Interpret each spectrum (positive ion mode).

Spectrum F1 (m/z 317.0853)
++++ (> 50 %):
155.032 [C7H7O4+]
+++ (15–50 %):
93.032 [C6H5O+], 111.041 [C4H8NaO2+], 137.021
++ (4–15 %):
85.028 [C4H5O2+], 94.034, 109.028 [C6H5O2+], 138.025, 156.038, 167.067 [C7H12NaO3+], 213.004, 315.107
+ (≤ 4 %):
105.070, 112.047, 124.078, 153.017
Interpretation: Ion formula probably C11H18NaO9+. Another ion of the same compound would help confirm this. (p = 0.58). Retention 0.5 min.

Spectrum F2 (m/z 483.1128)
++++ (> 50 %):
153.016 [C7H5O4+]
+++ (15–50 %):
195.026 [C9H7O5+], 321.058 [C15H13O8+]
++ (4–15 %):
139.038 [C7H7O3+], 154.020, 167.034, 196.032, 219.029, 303.048 [C15H11O7+]
+ (≤ 4 %):
261.040
Interpretation: Tentatively O=C1c2c(O)cc(O)cc2OC(c2cc(O)c(O)c(OC3OC(CO)C(O)C(O)C3O)c2)C1O or a related isomer (C21H22O13, [M+H]+). (p = 0.50). Retention 1.9 min.

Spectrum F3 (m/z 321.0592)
++++ (> 50 %):
153.016 [C7H5O4+]
+++ (15–50 %):
139.037 [C7H7O3+], 195.027 [C9H7O5+]
++ (4–15 %):
149.024, 154.020, 163.039, 219.025 [C11H7O5+]
+ (≤ 4 %):
168.036
Interpretation: Tentatively Dihydromyricetin, O=C1c2c(O)cc(O)cc2OC(c2cc(O)c(O)c(O)c2)C1O or a related isomer (C15H12O8, [M+H]+). (p = 0.57). Retention 2.1 min.
Chance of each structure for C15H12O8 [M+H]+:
Dihydromyricetin, O=C1c2c(O)cc(O)cc2OC(c2cc(O)c(O)c(O)c2)C1O 0.30
O=C(CC(=O)c1c(O)cc(O)cc1O)c1cc(O)c(O)c(O)c1 (in silico) 0.10
O=C1c2c(O)cc(O)cc2OC(c2c(O)cc(O)cc2O)C1O 0.05
something else 0.55

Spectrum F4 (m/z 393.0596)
++++ (> 50 %):
163.038 [C9H7O3+]
+++ (15–50 %):
135.042 [C8H7O2+], 145.027 [C9H5O2+], 164.042
++ (4–15 %):
117.033 [C8H5O+], 124.989, 142.999, 149.021 [C8H5O3+], 152.983, 167.000, 175.005 [C2H7O9+], 194.997, 200.982, 213.006, 218.996, 231.017 [C14H8KO+], 237.006, 255.017, 256.018, 273.030, 387.055
+ (≤ 4 %):
305.032
Interpretation: Ion formula probably C16H18KO9+. (p = 0.66). Retention 2.5 min.

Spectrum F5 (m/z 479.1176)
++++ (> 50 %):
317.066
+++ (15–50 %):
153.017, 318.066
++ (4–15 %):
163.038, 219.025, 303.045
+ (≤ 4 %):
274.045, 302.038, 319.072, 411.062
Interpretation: Composition C22H23O12+; not identified further. Retention 2.7 min.

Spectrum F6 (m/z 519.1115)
++++ (> 50 %):
339.046 [C16H12NaO7+]
+++ (15–50 %):
340.051, 357.056, 501.100, 519.110 [C22H24NaO13+ precursor]
++ (4–15 %):
147.043 [C9H7O2+], 163.039 [C9H7O3+], 185.040 [C6H10NaO5+], 207.136 [C13H19O2+], 324.025, 358.061, 502.103, 503.108, 517.221
+ (≤ 4 %):
123.082, 165.125, 189.127, 317.064, 356.051, 516.215
Interpretation: C22H24NaO13+; most likely C22H24O13 as [M+Na]+. No structure assigned. (p = 0.73). Retention 3.2 min.

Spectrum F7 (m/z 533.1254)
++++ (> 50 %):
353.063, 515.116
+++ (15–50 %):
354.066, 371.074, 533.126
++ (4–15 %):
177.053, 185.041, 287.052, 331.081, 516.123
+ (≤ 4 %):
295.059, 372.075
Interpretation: C23H26NaO13+; most likely C23H26O13 as [M+Na]+. No structure assigned. Retention 3.4 min.

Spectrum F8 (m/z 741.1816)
++++ (> 50 %):
179.032 [C9H7O4+], 289.069 [C15H13O6+ (piece *c1c(O)cc(O)c2c1OC(c1ccc(O)c(O)c1)C(O)C2)]
+++ (15–50 %):
163.037 [C9H7O3+], 247.058 [C13H11O5+], 290.073, 341.063 [C18H13O7+], 409.091 [C15H21O13+], 433.091, 437.086 [C16H21O14+], 451.101, 571.126
++ (4–15 %):
123.042, 139.037 [C7H7O3+], 301.070 [C16H13O6+], 313.068 [C17H13O6+], 315.048 [C16H11O7+], 323.052 [C18H11O6+], 327.049 [C17H11O7+], 391.082 [C15H19O12+], 434.094, 449.086 [C17H21O14+], 452.103
Interpretation: [M+H]+ of C39H32O15, probably cinchonain IIa, O=C1CC(c2ccc(O)c(O)c2)c2c(cc(O)c3c2OC(c2ccc(O)c(O)c2)C(O)C3c2c(O)cc(O)c3c2OC(c2ccc(O)c(O)c2)C(O)C3)O1. Likely class: Flavonoids. (p = 0.74). Retention 3.4 min.
Chance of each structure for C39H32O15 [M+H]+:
cinchonain IIa, O=C1CC(c2ccc(O)c(O)c2)c2c(cc(O)c3c2OC(c2ccc(O)c(O)c2)C(O)C3c2c(O)cc(O)c3c2OC(c2ccc(O)c(O)c2)C(O)C3)O1 0.74
something else 0.26

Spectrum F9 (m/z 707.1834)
++++ (> 50 %):
323.054 [C18H11O6+]
+++ (15–50 %):
324.057
++ (4–15 %):
295.058 [C17H11O5+]
+ (≤ 4 %):
325.060
Interpretation: Ion formula probably C32H35O18+. (p = 0.80). Retention 3.5 min.

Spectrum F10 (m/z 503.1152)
++++ (> 50 %):
353.064
+++ (15–50 %):
303.048 [C15H11O7+], 354.066, 371.071 [C17H16NaO8+], 485.104 [C22H22NaO11+], 503.115 [C22H24NaO12+ precursor]
++ (4–15 %):
147.042 [C9H7O2+], 148.045, 317.083, 323.052 [C16H12NaO6+], 324.056, 341.059 [C16H14NaO7+], 342.066
+ (≤ 4 %):
185.039, 304.050, 331.086, 486.108, 501.196
Interpretation: Ion formula probably C22H24NaO12+. (p = 0.66). Retention 3.5 min.

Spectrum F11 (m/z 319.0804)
++++ (> 50 %):
151.037 [C8H7O3+]
+++ (15–50 %):
137.022 [C7H5O3+], 139.038 [C7H7O3+], 153.016 [C7H5O4+], 165.016 [C8H5O4+], 273.039 [C14H9O6+]
++ (4–15 %):
93.031, 108.021, 111.005 [C5H3O3+], 152.043, 154.019, 155.033 [C7H7O4+], 167.036, 177.015 [C9H5O4+], 179.035, 195.029, 217.049, 219.024, 245.042 [C13H9O5+], 301.032, 302.044, 317.064
Interpretation: C16H15O7+; most likely C16H14O7 as [M+H]+. No structure assigned. A better scan would help confirm this. (p = 0.93). Retention 3.5 min.

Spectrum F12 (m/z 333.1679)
++++ (> 50 %):
139.037 [C7H7O3+], 167.070 [C9H11O3+], 291.145 [C14H19N4O3+], 331.081
+++ (15–50 %):
137.057, 153.127 [C10H17O+], 177.016, 245.091 [C13H13N2O3+], 259.116 [C13H15N4O2+], 284.115, 315.050
++ (4–15 %):
107.084 [C8H11+], 153.053 [C8H9O3+], 164.067, 165.056, 167.031, 181.047, 242.055, 255.026, 287.053, 302.122 [C14H16N5O3+], 316.060
Interpretation: Ion formula probably C15H21N6O3+. A better scan would help confirm this. (p = 0.66). Retention 3.7 min.

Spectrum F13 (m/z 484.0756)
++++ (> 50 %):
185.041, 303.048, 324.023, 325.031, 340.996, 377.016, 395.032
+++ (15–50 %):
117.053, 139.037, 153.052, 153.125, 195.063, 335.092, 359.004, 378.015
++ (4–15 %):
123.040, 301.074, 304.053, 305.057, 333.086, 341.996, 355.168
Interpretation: Small ions: 117.053 C5H9O3+. Retention 3.8 min.

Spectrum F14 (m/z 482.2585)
++++ (> 50 %):
153.126 [C10H17O+], 163.039, 317.063
+++ (15–50 %):
133.047 [C5H9O4+], 135.115 [C10H15+], 153.053 [C8H9O3+], 154.128, 303.050, 318.067, 319.042, 335.091, 355.169 [C18H27O7+]
++ (4–15 %):
97.027 [C5H5O2+], 139.036 [C7H7O3+], 145.046, 181.049, 191.035, 231.062 [C13H11O4+], 241.067 [C11H13O6+], 252.098 [C16H14NO2+], 259.060, 307.074
Interpretation: Composition C21H40NO11+; not identified further. A better scan would help confirm this. (p = 0.96). Retention 3.9 min.

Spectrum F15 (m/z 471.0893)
++++ (> 50 %):
325.032 [C17H9O7+]
+++ (15–50 %):
169.044 [C6H10NaO4+], 303.049 [C15H11O7+], 324.023, 340.995, 359.005, 377.015, 378.020, 395.028
++ (4–15 %):
85.029 [C4H5O2+], 145.046 [C4H10NaO4+], 163.039, 291.090, 304.051, 326.029, 341.996, 360.013, 409.092
Interpretation: Likely quercitrin, CC1OC(Oc2c(-c3ccc(O)c(O)c3)oc3cc(O)cc(O)c3c2=O)C(O)C(O)C1O or a close isomer (C21H20O11, [M+Na]+). Likely class: Flavonoids. (p = 0.73). Retention 4.1 min.
Chance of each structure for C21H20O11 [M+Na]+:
quercitrin, CC1OC(Oc2c(-c3ccc(O)c(O)c3)oc3cc(O)cc(O)c3c2=O)C(O)C(O)C1O 0.73
quercetin 3-O-rhamnofuranoside, CC(O)C1OC(Oc2c(-c3ccc(O)c(O)c3)oc3cc(O)cc(O)c3c2=O)C(O)C1O 0.04
something else 0.23

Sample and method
Source given for the study: food metagenome
MS platform: maXis
Sample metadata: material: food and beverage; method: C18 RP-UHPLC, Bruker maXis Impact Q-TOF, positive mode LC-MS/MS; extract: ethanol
Data set: Global Foodomics dataset 3500
